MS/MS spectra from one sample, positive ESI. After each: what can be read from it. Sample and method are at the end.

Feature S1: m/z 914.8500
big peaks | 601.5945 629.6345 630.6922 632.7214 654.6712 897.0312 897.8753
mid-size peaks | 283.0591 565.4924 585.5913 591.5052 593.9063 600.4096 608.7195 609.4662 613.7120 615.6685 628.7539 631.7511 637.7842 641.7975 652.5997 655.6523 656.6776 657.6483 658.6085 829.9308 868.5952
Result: Best ion formula, uncertain: C59H112NO5+. Another ion of the same compound would help confirm this. Eluted at 72.0 min.

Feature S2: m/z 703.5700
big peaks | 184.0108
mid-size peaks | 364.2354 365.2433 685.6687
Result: Ranked ion formulas (unconfirmed): C39H80N2O6P+ (score 0.23, explains 72%). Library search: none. Eluted at 69.3 min.

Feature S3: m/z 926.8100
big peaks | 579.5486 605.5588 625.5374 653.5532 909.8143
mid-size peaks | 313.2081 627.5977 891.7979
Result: Best ion formula, uncertain: C59H108NO6+. Class: Glycerolipids. Eluted at 69.4 min.
Fragment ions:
- m/z 909.8143 C59H107NO5+•
- m/z 625.5374 C38H73O6+
- m/z 579.5486 C41H71O+

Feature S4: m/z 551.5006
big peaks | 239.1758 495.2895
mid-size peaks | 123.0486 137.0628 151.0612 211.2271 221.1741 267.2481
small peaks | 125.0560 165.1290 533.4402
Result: Ion formula C35H67O4+; adduct and structure open. This scan alone may not settle the call. Eluted at 68.3 min.

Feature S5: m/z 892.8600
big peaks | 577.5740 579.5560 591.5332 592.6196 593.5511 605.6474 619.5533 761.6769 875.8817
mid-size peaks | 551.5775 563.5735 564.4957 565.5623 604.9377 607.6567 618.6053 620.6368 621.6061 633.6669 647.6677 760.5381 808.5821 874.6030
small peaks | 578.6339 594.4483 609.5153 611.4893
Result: Best ion formula, uncertain: C57H114NO5+. This scan alone may not settle the call. Eluted at 72.2 min.

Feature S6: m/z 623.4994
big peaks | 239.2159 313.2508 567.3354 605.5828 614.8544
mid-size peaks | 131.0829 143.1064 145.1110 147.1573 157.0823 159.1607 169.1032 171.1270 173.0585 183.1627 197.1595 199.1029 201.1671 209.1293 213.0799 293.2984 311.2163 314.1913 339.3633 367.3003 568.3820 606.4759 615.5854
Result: Best ion formula, uncertain: C41H67O4+. Eluted at 68.9 min.

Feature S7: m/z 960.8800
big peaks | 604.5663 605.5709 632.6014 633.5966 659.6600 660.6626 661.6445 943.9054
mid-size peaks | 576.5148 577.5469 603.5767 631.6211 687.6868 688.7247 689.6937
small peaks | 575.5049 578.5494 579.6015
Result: Best ion formula, uncertain: C61H116NO6+. Class: Glycerolipids. What was isolated is the M+2 isotope of that ion. Eluted at 71.2 min.

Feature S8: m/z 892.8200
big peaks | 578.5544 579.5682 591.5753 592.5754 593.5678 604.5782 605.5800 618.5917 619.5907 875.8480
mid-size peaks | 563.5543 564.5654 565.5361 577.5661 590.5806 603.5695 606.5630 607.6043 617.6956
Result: Best ion formula, uncertain: C56H108NO6+. What was isolated is the M+2 isotope of that ion. Eluted at 69.6 min.

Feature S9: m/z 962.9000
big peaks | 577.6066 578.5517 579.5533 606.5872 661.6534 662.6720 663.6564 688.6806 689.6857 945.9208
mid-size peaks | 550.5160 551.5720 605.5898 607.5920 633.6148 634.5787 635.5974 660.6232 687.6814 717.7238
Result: Best ion formula, uncertain: C61H118NO6+. What was isolated is the M+2 isotope of that ion. Eluted at 72.5 min.

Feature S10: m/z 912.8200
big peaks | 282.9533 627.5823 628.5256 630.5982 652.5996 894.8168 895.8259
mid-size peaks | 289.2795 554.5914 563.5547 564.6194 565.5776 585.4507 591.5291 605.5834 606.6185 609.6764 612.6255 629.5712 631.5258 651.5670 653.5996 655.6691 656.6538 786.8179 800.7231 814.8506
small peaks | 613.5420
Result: Best ion formula, uncertain: C55H110NO8+. Eluted at 69.5 min.

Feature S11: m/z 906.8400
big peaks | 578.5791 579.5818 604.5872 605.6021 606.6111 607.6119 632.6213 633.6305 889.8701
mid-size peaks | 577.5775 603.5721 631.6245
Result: Best ion formula, uncertain: C57H110NO6+. What was isolated is the M+2 isotope of that ion. Eluted at 70.1 min.

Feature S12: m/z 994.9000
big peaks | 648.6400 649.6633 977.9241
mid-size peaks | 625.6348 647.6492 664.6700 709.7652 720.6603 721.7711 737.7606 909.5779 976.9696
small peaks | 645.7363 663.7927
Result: Best ion formula, uncertain: C65H118NO5+. What was isolated is the M+2 isotope of that ion. Eluted at 72.7 min.

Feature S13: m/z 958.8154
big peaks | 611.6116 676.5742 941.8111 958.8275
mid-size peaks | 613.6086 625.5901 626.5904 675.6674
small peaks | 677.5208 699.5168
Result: A weak lead: PC 48:0, C56H113NO8P, [M]+. Eluted at 68.1 min.
Fragment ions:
- m/z 613.6086 C39H81O4+

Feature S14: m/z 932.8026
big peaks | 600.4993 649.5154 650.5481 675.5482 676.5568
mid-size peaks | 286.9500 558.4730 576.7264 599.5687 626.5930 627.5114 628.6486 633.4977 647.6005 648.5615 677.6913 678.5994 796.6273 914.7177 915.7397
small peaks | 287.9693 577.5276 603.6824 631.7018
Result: Best ion formula, uncertain: C61H106NO5+. Eluted at 68.6 min.

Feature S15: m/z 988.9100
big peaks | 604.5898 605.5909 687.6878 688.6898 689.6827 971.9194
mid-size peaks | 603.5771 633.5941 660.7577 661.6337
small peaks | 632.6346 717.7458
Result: Best ion formula, uncertain: C63H120NO6+. What was isolated is the M+2 isotope of that ion. Eluted at 72.4 min.

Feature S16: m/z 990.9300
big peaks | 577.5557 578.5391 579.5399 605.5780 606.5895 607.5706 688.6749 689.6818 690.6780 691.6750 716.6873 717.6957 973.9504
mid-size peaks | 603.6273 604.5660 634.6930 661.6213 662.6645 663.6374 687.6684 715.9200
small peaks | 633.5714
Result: Best ion formula, uncertain: C63H122NO6+. What was isolated is the M+2 isotope of that ion. Eluted at 73.6 min.

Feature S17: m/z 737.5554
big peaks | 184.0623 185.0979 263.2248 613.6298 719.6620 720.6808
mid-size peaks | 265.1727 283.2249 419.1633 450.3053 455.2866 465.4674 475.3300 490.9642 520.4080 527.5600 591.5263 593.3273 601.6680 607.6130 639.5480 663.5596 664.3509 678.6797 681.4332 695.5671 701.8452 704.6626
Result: Best ion formula, uncertain: C42H78N2O6P+. This scan alone may not settle the call. Eluted at 67.9 min.

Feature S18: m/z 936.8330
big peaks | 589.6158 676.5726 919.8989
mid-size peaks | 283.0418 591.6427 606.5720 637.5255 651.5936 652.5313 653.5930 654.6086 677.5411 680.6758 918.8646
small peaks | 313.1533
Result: Best ion formula, uncertain: C61H110NO5+. Another ion of the same compound would help confirm this. Much of the strong signal is not assigned to this ion. Eluted at 69.3 min.

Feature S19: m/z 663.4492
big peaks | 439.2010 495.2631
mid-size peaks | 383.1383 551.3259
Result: [M+H]+ of C42H63O4P; probably Tris(2,4-di-tert-butylphenyl)phosphate, CC(C)(C)c1ccc(OP(=O)(Oc2ccc(C(C)(C)C)cc2C(C)(C)C)Oc2ccc(C(C)(C)C)cc2C(C)(C)C)c(C(C)(C)C)c1 or a near isomer. Class: Organic phosphoric acids and derivatives. Eluted at 73.9 min.
Structure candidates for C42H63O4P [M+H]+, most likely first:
- 0.43 Tris(2,4-di-tert-butylphenyl)phosphate, CC(C)(C)c1ccc(OP(=O)(Oc2ccc(C(C)(C)C)cc2C(C)(C)C)Oc2ccc(C(C)(C)C)cc2C(C)(C)C)c(C(C)(C)C)c1
- 0.03 tris(3,5-ditert-butylphenyl) phosphate, CC(C)(C)c1cc(OP(=O)(Oc2cc(C(C)(C)C)cc(C(C)(C)C)c2)Oc2cc(C(C)(C)C)cc(C(C)(C)C)c2)cc(C(C)(C)C)c1
- 0.54 other
Fragment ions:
- m/z 551.3259 C34H48O4P+
- m/z 495.2631 C30H40O4P+
- m/z 439.2010 C26H32O4P+
- m/z 383.1383 C22H24O4P+

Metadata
Organism or sample type: Homo sapiens
MS platform: LTQ Orbitrap Velos
Preparation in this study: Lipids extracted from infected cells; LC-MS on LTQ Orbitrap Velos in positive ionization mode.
Time: 60 h post-infection
Dose: MOI 5
Material: cells
Method: lipidomics, positive ionization, LTQ Orbitrap Velos
Strain: 2B4
Treatment: mock infection
Study: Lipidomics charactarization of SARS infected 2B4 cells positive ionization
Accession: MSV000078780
